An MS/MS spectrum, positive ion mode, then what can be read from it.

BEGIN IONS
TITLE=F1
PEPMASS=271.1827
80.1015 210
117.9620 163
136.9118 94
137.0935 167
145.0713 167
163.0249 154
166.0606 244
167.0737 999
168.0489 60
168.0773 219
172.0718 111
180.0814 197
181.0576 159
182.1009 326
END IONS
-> [M+H]+ of C17H22N2O, probably Doxylamine, CN(C)CCOC(C)(c1ccccc1)c1ccccn1. Some main peaks are unassigned, so the spectrum may be mixed. tR 2.9 min.

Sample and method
Instrument: maXis
Preparation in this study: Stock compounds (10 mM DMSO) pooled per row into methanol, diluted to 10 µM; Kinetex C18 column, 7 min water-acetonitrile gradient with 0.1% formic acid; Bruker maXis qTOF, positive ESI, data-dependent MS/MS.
Run details: dose: 10 µM; run type: standard; extract: methanol
Data set: NIH Pharmacologically Active Library
